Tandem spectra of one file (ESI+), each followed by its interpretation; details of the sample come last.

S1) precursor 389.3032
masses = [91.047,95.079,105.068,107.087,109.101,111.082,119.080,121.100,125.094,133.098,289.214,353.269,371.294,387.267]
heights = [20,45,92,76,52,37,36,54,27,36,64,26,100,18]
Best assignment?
Ion formula probably C25H41O3+. (p = 0.80). Elutes at 21.0 min.
Annotated peaks: 105.068 = C8H9+; 107.087 = C8H11+; 109.101 = C8H13+; 121.100 = C9H13+; 125.094 = C8H13O+; 289.214 = C19H29O2+ (loss of C6H12O); 371.294 = C25H39O2+ (loss of H2O)

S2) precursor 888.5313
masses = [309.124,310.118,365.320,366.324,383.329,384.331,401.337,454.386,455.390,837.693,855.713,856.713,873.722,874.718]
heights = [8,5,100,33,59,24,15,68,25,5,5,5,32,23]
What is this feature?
Ion formula probably C45H78NO16+. (p = 0.53). Elutes at 21.1 min.
Annotated peaks: 309.124 = C23H17O+; 365.320 = C27H41+; 383.329 = C27H43O+; 401.337 = C27H45O2+; 454.386 = C27H52NO4+

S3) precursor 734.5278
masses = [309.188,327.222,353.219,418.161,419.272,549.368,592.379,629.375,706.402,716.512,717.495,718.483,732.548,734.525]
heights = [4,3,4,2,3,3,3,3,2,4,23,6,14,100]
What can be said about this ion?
Mass differences fit NH3 to 717.495, H2O to 716.512. Elutes at 21.4 min.

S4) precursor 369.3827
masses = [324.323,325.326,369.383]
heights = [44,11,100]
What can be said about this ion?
[M+H]+ of C23H48N2O; probably Stearamidopropyl dimethylamine, CCCCCCCCCCCCCCCCCC(=O)NCCCN(C)C or a near isomer. Class: Fatty Acyls. (p = 0.80). Elutes at 21.8 min.
Annotated peaks: 324.323 = C21H42NO+ (loss of C2H7N); 369.383 = precursor
Ranked candidates for C23H48N2O [M+H]+: Stearamidopropyl dimethylamine, CCCCCCCCCCCCCCCCCC(=O)NCCCN(C)C: 0.80; something else: 0.20

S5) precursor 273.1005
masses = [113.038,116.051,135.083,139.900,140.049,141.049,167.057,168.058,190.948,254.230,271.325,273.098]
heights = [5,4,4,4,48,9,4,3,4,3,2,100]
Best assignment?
Formula candidates: C10H17N4O3S+ (72% of fragment height). Elutes at 21.9 min.

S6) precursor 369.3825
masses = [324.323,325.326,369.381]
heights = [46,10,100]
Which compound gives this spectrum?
[M+H]+ of C23H48N2O; probably Stearamidopropyl dimethylamine, CCCCCCCCCCCCCCCCCC(=O)NCCCN(C)C or a near isomer. Class: Fatty Acyls. (p = 0.80). Elutes at 22.0 min.
Annotated peaks: 324.323 = C21H42NO+ (loss of C2H7N); 369.381 = precursor
Ranked candidates for C23H48N2O [M+H]+: Stearamidopropyl dimethylamine, CCCCCCCCCCCCCCCCCC(=O)NCCCN(C)C: 0.80; something else: 0.20

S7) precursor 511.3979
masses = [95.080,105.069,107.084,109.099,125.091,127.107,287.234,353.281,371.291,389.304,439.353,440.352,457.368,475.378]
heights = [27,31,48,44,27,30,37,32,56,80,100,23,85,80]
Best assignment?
Ion formula probably C30H55O6+. (p = 0.51). Elutes at 22.1 min.
Annotated peaks: 105.069 = C8H9+; 107.084 = C8H11+; 109.099 = C8H13+; 439.353 = C30H47O2+ (loss of H8O4); 457.368 = C30H49O3+ (loss of 3 H2O); 475.378 = C30H51O4+ (loss of 2 H2O)

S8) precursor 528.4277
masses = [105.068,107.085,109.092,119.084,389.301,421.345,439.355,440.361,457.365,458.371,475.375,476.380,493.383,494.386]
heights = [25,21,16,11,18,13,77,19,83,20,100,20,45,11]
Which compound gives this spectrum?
Likely formula C30H54O6 ([M+NH4]+, ion C30H58NO6+). (p = 0.75). Elutes at 22.2 min.
Annotated peaks: 105.068 = C8H9+; 107.085 = C8H11+; 119.084 = C9H11+; 439.355 = C30H47O2+ (loss of H11NO4); 457.365 = C30H49O3+ (loss of H9NO3); 475.375 = C30H51O4+ (loss of 2 H2O + NH3); 493.383 = C30H53O5+ (loss of H2O + NH3)

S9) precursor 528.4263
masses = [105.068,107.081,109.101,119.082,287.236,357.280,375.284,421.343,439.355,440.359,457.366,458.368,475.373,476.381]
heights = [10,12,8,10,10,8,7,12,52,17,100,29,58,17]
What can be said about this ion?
Likely formula C30H54O6 ([M+NH4]+, ion C30H58NO6+). (p = 0.77). Elutes at 22.3 min.
Annotated peaks: 105.068 = C8H9+; 109.101 = C8H13+; 287.236 = C20H31O+; 439.355 = C30H47O2+ (loss of H11NO4); 457.366 = C30H49O3+ (loss of H9NO3); 475.373 = C30H51O4+ (loss of 2 H2O + NH3)

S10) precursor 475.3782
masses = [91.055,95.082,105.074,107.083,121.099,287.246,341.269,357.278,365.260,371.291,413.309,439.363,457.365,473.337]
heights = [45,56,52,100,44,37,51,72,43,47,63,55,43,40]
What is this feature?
Ion formula probably C30H51O4+. Much of the strong signal is not assigned to this ion. Elutes at 22.4 min.

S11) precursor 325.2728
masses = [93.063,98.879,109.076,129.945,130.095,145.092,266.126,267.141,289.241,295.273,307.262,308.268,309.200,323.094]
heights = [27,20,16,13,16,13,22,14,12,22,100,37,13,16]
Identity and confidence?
Mass differences fit H2O to 307.262. Formula candidates: C20H37O3+ (23% of fragment height). Elutes at 22.4 min.

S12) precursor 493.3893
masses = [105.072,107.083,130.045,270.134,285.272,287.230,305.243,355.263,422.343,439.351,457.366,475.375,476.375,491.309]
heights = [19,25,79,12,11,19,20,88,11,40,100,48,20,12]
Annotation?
Ion formula probably C30H53O5+. Much of the strong signal is not assigned to this ion. Elutes at 22.7 min.

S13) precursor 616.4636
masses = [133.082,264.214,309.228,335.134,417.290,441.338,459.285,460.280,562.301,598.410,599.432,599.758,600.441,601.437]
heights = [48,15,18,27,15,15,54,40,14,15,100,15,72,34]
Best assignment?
Ion formula C30H66NO11+; adduct and structure open. A better scan would help confirm this. Elutes at 23.2 min.

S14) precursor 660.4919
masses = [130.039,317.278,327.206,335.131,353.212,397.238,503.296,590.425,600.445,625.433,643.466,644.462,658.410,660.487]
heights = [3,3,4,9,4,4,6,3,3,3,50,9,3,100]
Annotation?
[M+NH4]+ of C32H66O12; a weak lead is CCCCCCCCCCOCCOCCOCCOCCOCCOCCOCCOCCOCCOCCOCCO or something close to it. Class: Organooxygen compounds. A better scan would help confirm this. (p = 0.51). Elutes at 23.2 min.
Annotated peaks: 327.206 = C25H27+; 335.131 = C14H23O9+; 590.425 = C31H60NO9+ (loss of CH10O3); 643.466 = C32H67O12+ (loss of NH3); 644.462 = C31H66NO12+ (loss of CH4); 660.487 = precursor
Ranked candidates for C32H66O12 [M+NH4]+: CCCCCCCCCCOCCOCCOCCOCCOCCOCCOCCOCCOCCOCCOCCO: 0.51; something else: 0.49

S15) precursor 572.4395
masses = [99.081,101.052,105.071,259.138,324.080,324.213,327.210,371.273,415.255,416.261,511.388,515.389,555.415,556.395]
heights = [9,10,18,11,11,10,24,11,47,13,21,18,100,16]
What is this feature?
Ion formula C28H62NO10+; adduct and structure open. A better scan would help confirm this. Elutes at 23.3 min.

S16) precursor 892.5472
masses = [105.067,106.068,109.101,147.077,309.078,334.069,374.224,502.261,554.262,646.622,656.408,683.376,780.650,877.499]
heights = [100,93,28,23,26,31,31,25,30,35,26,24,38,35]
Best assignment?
By mass alone: 109.101 C8H13+. Elutes at 23.8 min.

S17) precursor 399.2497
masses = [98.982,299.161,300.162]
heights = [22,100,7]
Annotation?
[M+H]+ of C18H39O7P; probably Tri(butoxyethyl)phosphate, CCCCOCCOP(=O)(OCCOCCCC)OCCOCCCC or a near isomer. Class: Organic phosphoric acids and derivatives. (p = 0.89). Elutes at 24.2 min.
Annotated peaks: 299.161 = C12H28O6P+ (loss of C6H12O)
Ranked candidates for C18H39O7P [M+H]+: Tri(butoxyethyl)phosphate, CCCCOCCOP(=O)(OCCOCCCC)OCCOCCCC: 0.54; tris[1-(2-methylpropoxy)ethyl] phosphate, CC(C)COC(C)OP(=O)(OC(C)OCC(C)C)OC(C)OCC(C)C: 0.13; something else: 0.33

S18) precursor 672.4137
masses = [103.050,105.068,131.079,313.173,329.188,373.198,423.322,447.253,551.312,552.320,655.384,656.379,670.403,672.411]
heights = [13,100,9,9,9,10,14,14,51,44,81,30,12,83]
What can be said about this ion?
Mass differences fit NH3 to 655.384. Elutes at 24.3 min.

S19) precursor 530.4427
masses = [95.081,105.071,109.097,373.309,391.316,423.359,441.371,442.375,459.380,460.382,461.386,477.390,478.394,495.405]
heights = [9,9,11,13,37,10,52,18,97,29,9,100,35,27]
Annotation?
Likely formula C30H56O6 ([M+NH4]+, ion C30H60NO6+). (p = 0.88). Elutes at 24.6 min.
Annotated peaks: 105.071 = C8H9+; 441.371 = C30H49O2+ (loss of H11NO4); 459.380 = C30H51O3+ (loss of H9NO3); 477.390 = C30H53O4+ (loss of 2 H2O + NH3); 495.405 = C30H55O5+ (loss of H2O + NH3)

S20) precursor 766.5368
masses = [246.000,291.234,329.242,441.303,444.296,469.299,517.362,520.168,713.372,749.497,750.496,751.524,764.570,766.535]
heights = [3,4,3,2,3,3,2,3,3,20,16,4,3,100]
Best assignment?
Ion formula probably C39H76NO13+. A better scan would help confirm this. (p = 0.76). Elutes at 24.8 min.
Annotated peaks: 441.303 = C21H45O9+; 444.296 = C23H42NO7+; 469.299 = C22H45O10+; 749.497 = C39H73O13+ (loss of NH3); 750.496 = C38H72NO13+ (loss of CH4); 766.535 = precursor

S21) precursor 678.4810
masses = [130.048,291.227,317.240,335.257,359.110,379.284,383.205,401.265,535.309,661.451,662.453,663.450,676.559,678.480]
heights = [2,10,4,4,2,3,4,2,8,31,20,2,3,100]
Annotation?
Likely formula C35H64O11 ([M+NH4]+, ion C35H68NO11+). A better scan would help confirm this. (p = 0.87). Elutes at 25.0 min.
Annotated peaks: 291.227 = C19H31O2+; 335.257 = C21H35O3+; 535.309 = C26H47O11+ (loss of C9H21N); 661.451 = C35H65O11+ (loss of NH3); 678.480 = precursor
Ranked candidates for C35H64O11 [M+NH4]+: CCCCCCCCCc1ccc(OCCOCCOCCOCCOCCOCCOCCOCCOCCOCCO)cc1: 0.40; CC(C)CCCCCCc1ccc(OCCOCCOCCOCCOCCOCCOCCOCCOCCOCCO)cc1: 0.04; CCCCCCCCCc1ccccc1OCCOCCOCCOCCOCCOCCOCCOCCOCCOCCO: 0.03; CC(C)C(C)CC(C)(C)c1ccc(OCCOCCOCCOCCOCCOCCOCCOCCOCCOCCO)cc1: 0.03; CCCCCCC(C)(C)c1ccc(OCCOCCOCCOCCOCCOCCOCCOCCOCCOCCO)cc1: 0.03; something else: 0.47

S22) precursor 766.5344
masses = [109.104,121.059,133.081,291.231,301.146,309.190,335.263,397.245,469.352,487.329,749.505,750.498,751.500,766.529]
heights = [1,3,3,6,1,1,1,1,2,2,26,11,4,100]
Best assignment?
Ion formula probably C39H76NO13+. (p = 0.82). Elutes at 25.0 min.
Annotated peaks: 291.231 = C19H31O2+; 301.146 = C11H25O9+; 309.190 = C14H29O7+; 469.352 = C27H49O6+; 487.329 = C26H47O8+; 749.505 = C39H73O13+ (loss of NH3); 750.498 = C38H72NO13+ (loss of CH4); 766.529 = precursor

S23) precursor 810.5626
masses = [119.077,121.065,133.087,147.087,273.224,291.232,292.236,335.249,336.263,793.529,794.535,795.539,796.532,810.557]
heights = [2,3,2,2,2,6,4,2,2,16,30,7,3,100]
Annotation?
Likely formula C41H76O14 ([M+NH4]+, ion C41H80NO14+). (p = 0.85). Elutes at 25.2 min.
Annotated peaks: 121.065 = C8H9O+; 133.087 = C6H13O3+; 291.232 = C19H31O2+; 793.529 = C41H77O14+ (loss of NH3); 796.532 = C40H78NO14+ (loss of CH2); 810.557 = precursor
Ranked candidates for C41H76O14 [M+NH4]+: CCCCCCCCCc1ccc(OCCOCCOCCOCCOCCOCCOCCOCCOCCOCCOCCOCCOCCO)cc1: 0.52; CCC(C)CCC(CC)c1ccc(OCCOCCOCCOCCOCCOCCOCCOCCOCCOCCOCCOCCOCCO)cc1: 0.04; something else: 0.44

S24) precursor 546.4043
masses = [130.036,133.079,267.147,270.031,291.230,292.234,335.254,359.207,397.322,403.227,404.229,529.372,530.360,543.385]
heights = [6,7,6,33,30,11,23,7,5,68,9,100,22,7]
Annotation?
Ion formula probably C29H56NO8+. A better scan would help confirm this. (p = 0.86). Elutes at 25.3 min.
Annotated peaks: 291.230 = C19H31O2+; 359.207 = C18H31O7+ (loss of C11H25NO); 403.227 = C20H35O8+ (loss of C9H21N); 529.372 = C29H53O8+ (loss of NH3); 530.360 = C28H52NO8+ (loss of CH4)

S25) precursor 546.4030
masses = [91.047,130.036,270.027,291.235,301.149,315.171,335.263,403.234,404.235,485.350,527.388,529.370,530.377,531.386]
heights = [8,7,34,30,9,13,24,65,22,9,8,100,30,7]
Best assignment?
Ion formula probably C29H56NO8+. A better scan would help confirm this. (p = 0.89). Elutes at 25.3 min.
Annotated peaks: 403.234 = C20H35O8+ (loss of C9H21N); 485.350 = C27H49O7+ (loss of C2H7NO); 529.370 = C29H53O8+ (loss of NH3)

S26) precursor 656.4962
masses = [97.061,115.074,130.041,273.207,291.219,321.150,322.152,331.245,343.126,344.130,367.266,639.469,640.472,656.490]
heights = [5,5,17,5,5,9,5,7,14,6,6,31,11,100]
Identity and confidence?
Mass differences fit NH3 to 639.469. Formula candidates: C39H66N3O5+ (92% of fragment height). Elutes at 25.3 min.

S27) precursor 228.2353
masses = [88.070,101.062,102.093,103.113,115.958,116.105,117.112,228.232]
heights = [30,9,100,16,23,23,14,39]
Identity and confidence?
By mass alone: 103.113 C6H15O+. Elutes at 25.4 min.

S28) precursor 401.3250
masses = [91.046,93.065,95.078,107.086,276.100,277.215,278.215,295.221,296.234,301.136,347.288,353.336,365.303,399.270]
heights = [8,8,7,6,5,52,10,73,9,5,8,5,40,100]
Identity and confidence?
Mass differences fit 2 H2O to 365.303. By mass alone: 107.086 C8H11+. Elutes at 25.5 min.

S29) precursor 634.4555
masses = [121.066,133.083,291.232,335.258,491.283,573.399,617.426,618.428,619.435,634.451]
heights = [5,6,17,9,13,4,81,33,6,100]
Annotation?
Tentatively Nonoxynol-9, CCCCCCCCCc1ccc(OCCOCCOCCOCCOCCOCCOCCOCCOCCO)cc1 (C33H60O10, [M+NH4]+). (p = 0.53). Elutes at 25.5 min.
Annotated peaks: 121.066 = C8H9O+; 291.232 = C19H31O2+; 335.258 = C21H35O3+; 491.283 = C24H43O10+ (loss of C9H21N); 573.399 = C31H57O9+ (loss of C2H7NO); 617.426 = C33H61O10+ (loss of NH3); 634.451 = precursor
Ranked candidates for C33H60O10 [M+NH4]+: Nonoxynol-9, CCCCCCCCCc1ccc(OCCOCCOCCOCCOCCOCCOCCOCCOCCO)cc1: 0.53; CCC(C)CCC(CC)c1ccc(OCCOCCOCCOCCOCCOCCOCCOCCOCCO)cc1: 0.08; CCC(C)CC(C)(CC)c1ccc(OCCOCCOCCOCCOCCOCCOCCOCCOCCO)cc1: 0.07; CCCCCCC(C)(C)c1ccc(OCCOCCOCCOCCOCCOCCOCCOCCOCCO)cc1: 0.03; something else: 0.29

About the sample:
Species: Bacteria (unidentified marine isolate)
MS platform: micrOTOF-Q II
Preparation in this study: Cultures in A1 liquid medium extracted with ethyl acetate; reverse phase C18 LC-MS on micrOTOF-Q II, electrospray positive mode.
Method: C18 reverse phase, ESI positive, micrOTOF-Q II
Extract: ethyl acetate
Material: bacterial culture extract
Medium: A1 liquid medium
Insecticidal activity class: C
Study: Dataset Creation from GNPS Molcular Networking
Keywords: Marine, Bacteria
